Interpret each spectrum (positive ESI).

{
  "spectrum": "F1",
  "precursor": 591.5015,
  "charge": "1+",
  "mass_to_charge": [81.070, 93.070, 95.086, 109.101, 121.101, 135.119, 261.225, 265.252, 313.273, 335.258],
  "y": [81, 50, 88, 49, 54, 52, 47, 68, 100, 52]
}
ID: Ion formula probably C37H67O5+. This scan alone may not settle the call. It comes off at 6.7 min.
Assigned peaks: 81.070: C6H9+ | 93.070: C7H9+ | 95.086: C7H11+ | 109.101: C8H13+ | 121.101: C9H13+ | 265.252: C18H33O+ | 313.273: C19H37O3+ | 335.258: C21H35O3+

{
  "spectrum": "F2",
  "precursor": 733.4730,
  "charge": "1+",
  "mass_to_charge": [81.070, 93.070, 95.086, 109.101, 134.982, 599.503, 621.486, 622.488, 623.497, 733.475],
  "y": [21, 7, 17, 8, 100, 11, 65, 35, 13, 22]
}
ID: Tentatively CCCCCC=CCC=CCCCCCCCC(=O)OCC(COP(=O)(O)OC)OC(=O)CCCCCCCC=CCC=CCCCCC or a related isomer (C40H71O8P, [M+Na]+). This scan alone may not settle the call. It comes off at 6.9 min.
Assigned peaks: 81.070: C6H9+ | 93.070: C7H9+ | 95.086: C7H11+ | 109.101: C8H13+ | 134.982: CH5NaO4P+ | 623.497: C39H68NaO4+ loss of CH3O4P | 733.475: precursor
Ranked candidates for C40H71O8P [M+Na]+: CCCCCC=CCC=CCCCCCCCC(=O)OCC(COP(=O)(O)OC)OC(=O)CCCCCCCC=CCC=CCCCCC: 57% | CCC=CCC=CCC=CCCCCCCCCCC(=O)OC(COC(=O)CCCCCCCC=CCCCCCC)COP(=O)(O)OC: 3% | other: 40%

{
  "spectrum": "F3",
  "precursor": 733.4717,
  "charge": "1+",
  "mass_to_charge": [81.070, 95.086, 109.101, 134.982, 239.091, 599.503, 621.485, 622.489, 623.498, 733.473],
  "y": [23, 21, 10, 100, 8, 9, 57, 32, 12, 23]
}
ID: Fragments with one fitting formula: 109.101 C8H13+, 95.086 C7H11+, 81.070 C6H9+. It comes off at 6.6 min.

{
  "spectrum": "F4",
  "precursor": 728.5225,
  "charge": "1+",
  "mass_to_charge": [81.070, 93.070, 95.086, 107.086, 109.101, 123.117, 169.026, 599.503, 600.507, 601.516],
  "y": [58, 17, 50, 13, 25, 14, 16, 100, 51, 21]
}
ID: Likely CCCCCC=CCC=CCCCCCCCC(=O)OCC(COP(=O)(O)OC)OC(=O)CCCCCCCC=CCC=CCCCCC or a close isomer (C40H71O8P, [M+NH4]+). It comes off at 6.7 min.
Assigned peaks: 81.070: C6H9+ | 93.070: C7H9+ | 95.086: C7H11+ | 107.086: C8H11+ | 109.101: C8H13+ | 123.117: C9H15+ | 169.026: C4H10O5P+ | 599.503: C39H67O4+ loss of CH8NO4P | 601.516: C39H69O4+ loss of CH6NO4P
Ranked candidates for C40H71O8P [M+NH4]+: CCCCCC=CCC=CCCCCCCCC(=O)OCC(COP(=O)(O)OC)OC(=O)CCCCCCCC=CCC=CCCCCC: 72% | CCC=CCC=CCC=CCCCCCCCCCC(=O)OC(COC(=O)CCCCCCCC=CCCCCCC)COP(=O)(O)OC: 3% | other: 25%

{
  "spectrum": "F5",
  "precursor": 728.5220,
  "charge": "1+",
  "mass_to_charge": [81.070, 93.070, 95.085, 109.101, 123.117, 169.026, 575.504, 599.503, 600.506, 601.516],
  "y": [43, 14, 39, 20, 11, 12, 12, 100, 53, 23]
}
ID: Likely CCCCCC=CCC=CCCCCCCCC(=O)OCC(COP(=O)(O)OC)OC(=O)CCCCCCCC=CCC=CCCCCC or a close isomer (C40H71O8P, [M+NH4]+). It comes off at 6.6 min.
Assigned peaks: 81.070: C6H9+ | 93.070: C7H9+ | 95.085: C7H11+ | 109.101: C8H13+ | 123.117: C9H15+ | 169.026: C4H10O5P+ | 575.504: C37H67O4+ loss of C3H8NO4P | 599.503: C39H67O4+ loss of CH8NO4P | 601.516: C39H69O4+ loss of CH6NO4P
Ranked candidates for C40H71O8P [M+NH4]+: CCCCCC=CCC=CCCCCCCCC(=O)OCC(COP(=O)(O)OC)OC(=O)CCCCCCCC=CCC=CCCCCC: 72% | CCC=CCC=CCC=CCCCCCCCCCC(=O)OC(COC(=O)CCCCCCCC=CCCCCCC)COP(=O)(O)OC: 3% | other: 25%

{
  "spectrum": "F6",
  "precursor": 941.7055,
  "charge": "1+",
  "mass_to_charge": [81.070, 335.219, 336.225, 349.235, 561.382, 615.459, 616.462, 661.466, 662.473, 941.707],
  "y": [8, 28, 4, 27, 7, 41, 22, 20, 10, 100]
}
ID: Fragments with one fitting formula: 81.070 C6H9+. It comes off at 6.7 min.

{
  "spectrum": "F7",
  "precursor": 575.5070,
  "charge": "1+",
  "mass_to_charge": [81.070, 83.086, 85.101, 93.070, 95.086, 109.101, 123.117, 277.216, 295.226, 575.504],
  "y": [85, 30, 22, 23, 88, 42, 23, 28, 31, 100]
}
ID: C37H67O4+; most likely C37H68O5 as [M+H-H2O]+. No structure assigned. Likely class: Glycerolipids. It comes off at 6.5 min.
Assigned peaks: 81.070: C6H9+ | 83.086: C6H11+ | 85.101: C6H13+ | 93.070: C7H9+ | 95.086: C7H11+ | 109.101: C8H13+ | 123.117: C9H15+ | 277.216: C18H29O2+ | 295.226: C18H31O3+ | 575.504: precursor

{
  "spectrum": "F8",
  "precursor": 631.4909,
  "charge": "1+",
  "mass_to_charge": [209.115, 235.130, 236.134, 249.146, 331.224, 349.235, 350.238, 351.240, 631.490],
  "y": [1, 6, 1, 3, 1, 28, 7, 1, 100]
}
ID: C37H68NaO6+; most likely C37H68O6 as [M+Na]+. No structure assigned. It comes off at 6.5 min.
Assigned peaks: 209.115: C10H18NaO3+ | 235.130: C12H20NaO3+ | 249.146: C13H22NaO3+ | 349.235: C19H34NaO4+ | 631.490: precursor

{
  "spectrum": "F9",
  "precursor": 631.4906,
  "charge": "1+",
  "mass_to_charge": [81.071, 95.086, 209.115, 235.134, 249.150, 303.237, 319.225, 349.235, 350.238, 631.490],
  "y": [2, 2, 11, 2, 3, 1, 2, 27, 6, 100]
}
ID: Ion formula probably C37H68NaO6+. It comes off at 6.7 min.
Assigned peaks: 81.071: C6H9+ | 95.086: C7H11+ | 209.115: C10H18NaO3+ | 249.150: C15H21O3+ | 349.235: C19H34NaO4+ | 631.490: precursor

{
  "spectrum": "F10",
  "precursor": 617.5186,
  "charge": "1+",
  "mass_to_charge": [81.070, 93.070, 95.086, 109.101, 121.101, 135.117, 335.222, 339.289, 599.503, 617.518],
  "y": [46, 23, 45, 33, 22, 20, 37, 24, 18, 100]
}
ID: Ion formula probably C39H69O5+. It comes off at 6.5 min.
Assigned peaks: 81.070: C6H9+ | 93.070: C7H9+ | 95.086: C7H11+ | 109.101: C8H13+ | 121.101: C9H13+ | 135.117: C10H15+ | 335.222: C20H31O4+ | 339.289: C21H39O3+ | 599.503: C39H67O4+ loss of H2O | 617.518: precursor

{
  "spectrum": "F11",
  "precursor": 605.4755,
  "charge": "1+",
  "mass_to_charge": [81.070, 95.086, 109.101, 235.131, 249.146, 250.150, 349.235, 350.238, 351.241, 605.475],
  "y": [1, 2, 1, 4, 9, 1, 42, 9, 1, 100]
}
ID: Ion formula probably C35H66NaO6+. It comes off at 6.5 min.
Assigned peaks: 95.086: C7H11+ | 235.131: C12H20NaO3+ | 249.146: C13H22NaO3+ | 349.235: C19H34NaO4+ | 605.475: precursor

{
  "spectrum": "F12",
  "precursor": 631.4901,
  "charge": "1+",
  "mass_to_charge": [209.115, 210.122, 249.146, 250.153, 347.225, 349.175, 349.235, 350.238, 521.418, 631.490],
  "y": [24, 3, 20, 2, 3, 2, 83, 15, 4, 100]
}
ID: C37H68NaO6+; most likely C37H68O6 as [M+Na]+. No structure assigned. It comes off at 6.9 min.
Assigned peaks: 209.115: C10H18NaO3+ | 249.146: C13H22NaO3+ | 349.235: C19H34NaO4+ | 631.490: precursor

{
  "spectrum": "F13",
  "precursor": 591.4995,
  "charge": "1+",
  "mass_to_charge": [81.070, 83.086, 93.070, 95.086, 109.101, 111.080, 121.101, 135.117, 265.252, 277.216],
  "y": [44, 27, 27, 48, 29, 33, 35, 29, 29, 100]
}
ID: Formula candidates: C37H67O5+ (score 0.73, explains 96%). Assuming C37H67O5+: fragments: 277.216 C18H29O2+, 265.252 C18H33O+, 135.117 C10H15+, 121.101 C9H13+, 111.080 C7H11O+, 109.101 C8H13+, 95.086 C7H11+, 93.070 C7H9+, 83.086 C6H11+, 81.070 C6H9+. It comes off at 6.5 min.

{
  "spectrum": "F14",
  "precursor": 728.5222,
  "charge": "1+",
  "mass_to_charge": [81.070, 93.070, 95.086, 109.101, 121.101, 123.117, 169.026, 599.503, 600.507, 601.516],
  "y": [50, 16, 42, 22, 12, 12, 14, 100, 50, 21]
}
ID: Ion formula probably C40H75NO8P+. It comes off at 6.5 min.
Assigned peaks: 81.070: C6H9+ | 93.070: C7H9+ | 95.086: C7H11+ | 109.101: C8H13+ | 121.101: C9H13+ | 123.117: C9H15+ | 169.026: C4H10O5P+ | 599.503: C39H67O4+ loss of CH8NO4P | 601.516: C39H69O4+ loss of CH6NO4P

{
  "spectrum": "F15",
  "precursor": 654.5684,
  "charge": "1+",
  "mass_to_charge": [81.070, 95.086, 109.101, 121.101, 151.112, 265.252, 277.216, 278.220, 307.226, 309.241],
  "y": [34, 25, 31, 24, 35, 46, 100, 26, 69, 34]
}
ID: Ion formula probably C39H76NO6+. It comes off at 6.5 min.
Assigned peaks: 81.070: C6H9+ | 95.086: C7H11+ | 109.101: C8H13+ | 121.101: C9H13+ | 151.112: C10H15O+ | 265.252: C18H33O+ | 277.216: C18H29O2+ | 307.226: C19H31O3+ | 309.241: C19H33O3+

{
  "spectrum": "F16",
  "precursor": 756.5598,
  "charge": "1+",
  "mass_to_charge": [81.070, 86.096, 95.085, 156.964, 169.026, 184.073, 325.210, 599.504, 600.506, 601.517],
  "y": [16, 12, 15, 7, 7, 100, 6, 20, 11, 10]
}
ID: Formula candidates: C40H79NNaO10+ (score 0.19, explains 89%). Fragments with one fitting formula: 95.085 C7H11+, 86.096 C5H12N+, 81.070 C6H9+. It comes off at 6.6 min.

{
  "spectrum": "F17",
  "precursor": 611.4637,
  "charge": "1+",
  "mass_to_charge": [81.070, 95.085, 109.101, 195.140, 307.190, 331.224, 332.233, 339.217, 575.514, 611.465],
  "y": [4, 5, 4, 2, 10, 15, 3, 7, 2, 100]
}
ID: Fragments with one fitting formula: 109.101 C8H13+, 95.085 C7H11+, 81.070 C6H9+. It comes off at 6.6 min.

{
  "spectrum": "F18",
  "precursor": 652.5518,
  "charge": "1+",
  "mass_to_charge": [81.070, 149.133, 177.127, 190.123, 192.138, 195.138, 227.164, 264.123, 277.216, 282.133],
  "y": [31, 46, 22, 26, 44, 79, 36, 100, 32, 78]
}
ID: Formula candidates: C39H74NO6+ (score 0.62, explains 100%). Top candidate: [M+NH4]+ of C39H70O6. Assuming C39H74NO6+: fragment formulas: 282.133 C14H20NO5+, 277.216 C18H29O2+, 264.123 C14H18NO4+, 227.164 C13H23O3+, 195.138 C12H19O2+, 192.138 C12H18NO+, 190.123 C12H16NO+, 177.127 C12H17O+, 149.133 C11H17+, 81.070 C6H9+. It comes off at 6.8 min.

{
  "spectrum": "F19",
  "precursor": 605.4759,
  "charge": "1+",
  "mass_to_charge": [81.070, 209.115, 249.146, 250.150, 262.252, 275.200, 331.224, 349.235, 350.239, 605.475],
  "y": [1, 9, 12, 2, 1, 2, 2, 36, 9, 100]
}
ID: Ion formula probably C35H66NaO6+. It comes off at 6.7 min.
Assigned peaks: 209.115: C10H18NaO3+ | 249.146: C13H22NaO3+ | 331.224: C19H32NaO3+ | 349.235: C19H34NaO4+ | 605.475: precursor

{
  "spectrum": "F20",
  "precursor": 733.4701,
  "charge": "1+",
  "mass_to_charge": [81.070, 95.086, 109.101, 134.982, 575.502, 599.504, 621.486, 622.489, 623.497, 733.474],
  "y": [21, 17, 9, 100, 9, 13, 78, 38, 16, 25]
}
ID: Fragments with one fitting formula: 109.101 C8H13+, 95.086 C7H11+, 81.070 C6H9+. It comes off at 6.8 min.

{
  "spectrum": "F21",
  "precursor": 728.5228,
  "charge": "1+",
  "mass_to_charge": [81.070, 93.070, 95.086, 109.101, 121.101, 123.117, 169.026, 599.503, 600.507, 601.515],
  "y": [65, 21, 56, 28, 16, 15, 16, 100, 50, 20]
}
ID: Ion formula probably C40H75NO8P+. It comes off at 6.9 min.
Assigned peaks: 81.070: C6H9+ | 93.070: C7H9+ | 95.086: C7H11+ | 109.101: C8H13+ | 121.101: C9H13+ | 123.117: C9H15+ | 169.026: C4H10O5P+ | 599.503: C39H67O4+ loss of CH8NO4P

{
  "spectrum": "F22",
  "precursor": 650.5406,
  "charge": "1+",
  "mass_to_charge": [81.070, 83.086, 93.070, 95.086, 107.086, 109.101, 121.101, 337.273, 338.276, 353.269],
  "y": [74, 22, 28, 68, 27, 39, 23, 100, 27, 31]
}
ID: Fragments with one fitting formula: 121.101 C9H13+, 109.101 C8H13+, 107.086 C8H11+, 95.086 C7H11+, 93.070 C7H9+, 83.086 C6H11+, 81.070 C6H9+. It comes off at 6.7 min.

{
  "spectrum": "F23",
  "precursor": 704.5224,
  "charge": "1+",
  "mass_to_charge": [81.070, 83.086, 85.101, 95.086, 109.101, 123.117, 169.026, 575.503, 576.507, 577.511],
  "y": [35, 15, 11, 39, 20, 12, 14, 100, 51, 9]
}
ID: C38H75NO8P+; most likely C38H71O8P as [M+NH4]+. No structure assigned. Likely class: Glycerophospholipids. It comes off at 6.7 min.
Assigned peaks: 81.070: C6H9+ | 83.086: C6H11+ | 85.101: C6H13+ | 95.086: C7H11+ | 109.101: C8H13+ | 123.117: C9H15+ | 169.026: C4H10O5P+ | 575.503: C37H67O4+ loss of CH8NO4P
Ranked candidates for C38H71O8P [M+NH4]+: CCCCCC=CCC=CCCCCCCCC(=O)OC(COC(=O)CCCCCCCCCCCCCCC)COP(=O)(O)OC: 30% | CCCCCC=CCC=CCCCCCCCC(=O)OCC(COP(=O)(O)OC)OC(=O)CCCCCCCCCCCCCCC (in silico): 4% | other: 66%

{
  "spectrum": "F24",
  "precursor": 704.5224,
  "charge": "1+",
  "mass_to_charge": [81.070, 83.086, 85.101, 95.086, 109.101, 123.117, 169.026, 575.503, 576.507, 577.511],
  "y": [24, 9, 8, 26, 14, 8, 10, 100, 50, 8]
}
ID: C38H75NO8P+; most likely C38H71O8P as [M+NH4]+. No structure assigned. Likely class: Glycerophospholipids. It comes off at 6.6 min.
Assigned peaks: 81.070: C6H9+ | 83.086: C6H11+ | 85.101: C6H13+ | 95.086: C7H11+ | 109.101: C8H13+ | 123.117: C9H15+ | 169.026: C4H10O5P+ | 575.503: C37H67O4+ loss of CH8NO4P
Ranked candidates for C38H71O8P [M+NH4]+: CCCCCC=CCC=CCCCCCCCC(=O)OC(COC(=O)CCCCCCCCCCCCCCC)COP(=O)(O)OC: 30% | CCCCCC=CCC=CCCCCCCCC(=O)OCC(COP(=O)(O)OC)OC(=O)CCCCCCCCCCCCCCC (in silico): 4% | other: 66%

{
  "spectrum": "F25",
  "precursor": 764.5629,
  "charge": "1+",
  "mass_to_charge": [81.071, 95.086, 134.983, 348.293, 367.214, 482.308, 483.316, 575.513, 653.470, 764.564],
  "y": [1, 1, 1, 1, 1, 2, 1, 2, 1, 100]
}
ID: Likely the lipid HexCer 36:2;O3 (C42H79NO9, [M+Na]+). This scan alone may not settle the call. It comes off at 6.9 min.
Assigned peaks: 81.071: C6H9+ | 95.086: C7H11+ | 367.214: C23H29NO3+• | 482.308: C24H45NNaO7+ | 764.564: precursor

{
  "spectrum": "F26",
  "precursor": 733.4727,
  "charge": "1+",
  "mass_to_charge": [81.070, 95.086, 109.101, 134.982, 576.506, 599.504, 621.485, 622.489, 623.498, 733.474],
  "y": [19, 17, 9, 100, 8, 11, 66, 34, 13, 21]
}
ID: Tentatively CCCCCC=CCC=CCCCCCCCC(=O)OCC(COP(=O)(O)OC)OC(=O)CCCCCCCC=CCC=CCCCCC or a related isomer (C40H71O8P, [M+Na]+). This scan alone may not settle the call. It comes off at 6.7 min.
Assigned peaks: 81.070: C6H9+ | 95.086: C7H11+ | 109.101: C8H13+ | 134.982: CH5NaO4P+ | 623.498: C39H68NaO4+ loss of CH3O4P | 733.474: precursor
Ranked candidates for C40H71O8P [M+Na]+: CCCCCC=CCC=CCCCCCCCC(=O)OCC(COP(=O)(O)OC)OC(=O)CCCCCCCC=CCC=CCCCCC: 53% | CCC=CCC=CCC=CCCCCCCCCCC(=O)OC(COC(=O)CCCCCCCC=CCCCCCC)COP(=O)(O)OC: 3% | other: 44%

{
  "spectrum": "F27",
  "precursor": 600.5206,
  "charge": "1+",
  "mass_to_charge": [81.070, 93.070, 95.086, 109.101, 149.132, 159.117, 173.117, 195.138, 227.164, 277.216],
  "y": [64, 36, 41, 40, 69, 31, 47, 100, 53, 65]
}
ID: Ion formula probably C35H70NO6+. It comes off at 6.7 min.
Assigned peaks: 81.070: C6H9+ | 93.070: C7H9+ | 95.086: C7H11+ | 109.101: C8H13+ | 149.132: C11H17+ | 159.117: C12H15+ | 173.117: C9H17O3+ | 195.138: C12H19O2+ | 227.164: C13H23O3+ | 277.216: C18H29O2+

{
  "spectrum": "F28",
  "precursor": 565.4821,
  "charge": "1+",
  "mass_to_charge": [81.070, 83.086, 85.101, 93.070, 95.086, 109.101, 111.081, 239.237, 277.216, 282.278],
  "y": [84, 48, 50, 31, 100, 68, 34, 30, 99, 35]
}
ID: Fragments with one fitting formula: 109.101 C8H13+, 95.086 C7H11+, 93.070 C7H9+, 85.101 C6H13+, 83.086 C6H11+, 81.070 C6H9+. It comes off at 6.5 min.

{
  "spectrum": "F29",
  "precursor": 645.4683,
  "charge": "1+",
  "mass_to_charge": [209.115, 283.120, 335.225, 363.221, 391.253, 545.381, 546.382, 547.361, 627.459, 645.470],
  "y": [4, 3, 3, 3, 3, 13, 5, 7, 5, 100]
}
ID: Ion formula probably C37H66NaO7+. This scan alone may not settle the call. It comes off at 6.5 min.
Assigned peaks: 209.115: C10H18NaO3+ | 545.381: C31H54NaO6+ loss of C6H12O | 547.361: C30H52NaO7+ loss of C7H14 | 627.459: C37H64NaO6+ loss of H2O | 645.470: precursor
Ranked candidates for C37H66O7 [M+Na]+: Bullatacin, CCCCCCCCCCC(O)C1CCC(C2CCC(C(O)CCCCCCCCCCC(O)CC3=CC(C)OC3=O)O2)O1: 18% | Squamocin, CCCCCCC(O)CCCC(O)C1CCC(C2CCC(C(O)CCCCCCCCCCCCC3=CC(C)OC3=O)O2)O1: 5% | Squamostatin-D, CCCCCCCCCCC(O)C1CCC(C(O)CCC(O)C2CCC(CCCCCCCCCC3=CC(C)OC3=O)O2)O1: 4% | other: 73%

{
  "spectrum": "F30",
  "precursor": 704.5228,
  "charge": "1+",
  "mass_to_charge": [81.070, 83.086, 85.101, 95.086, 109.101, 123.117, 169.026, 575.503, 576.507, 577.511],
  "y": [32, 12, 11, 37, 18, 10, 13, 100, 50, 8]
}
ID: Tentatively CCCCCC=CCC=CCCCCCCCC(=O)OC(COC(=O)CCCCCCCCCCCCCCC)COP(=O)(O)OC or a related isomer (C38H71O8P, [M+NH4]+). Likely class: Glycerophospholipids. It comes off at 6.5 min.
Assigned peaks: 81.070: C6H9+ | 83.086: C6H11+ | 85.101: C6H13+ | 95.086: C7H11+ | 109.101: C8H13+ | 123.117: C9H15+ | 169.026: C4H10O5P+ | 575.503: C37H67O4+ loss of CH8NO4P
Ranked candidates for C38H71O8P [M+NH4]+: CCCCCC=CCC=CCCCCCCCC(=O)OC(COC(=O)CCCCCCCCCCCCCCC)COP(=O)(O)OC: 54% | CCCCCC=CCC=CCCCCCCCC(=O)OCC(COP(=O)(O)OC)OC(=O)CCCCCCCCCCCCCCC (in silico): 4% | CCCCCC=CCCCCCCCC(=O)OCC(COP(=O)(O)OC)OC(=O)CCCCCCCC=CCCCCCCCCC: 3% | other: 39%

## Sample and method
Species: Zea mays
MS platform: Q-Exactive
Study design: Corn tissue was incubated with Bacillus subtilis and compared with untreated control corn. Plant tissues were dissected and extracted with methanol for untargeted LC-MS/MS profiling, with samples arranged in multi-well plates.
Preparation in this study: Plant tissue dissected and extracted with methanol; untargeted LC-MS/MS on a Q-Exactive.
This injection: material: corn plant tissue; extract: methanol; treatment: untreated control
Title: Corn-Bacillus Interaction V
Keywords: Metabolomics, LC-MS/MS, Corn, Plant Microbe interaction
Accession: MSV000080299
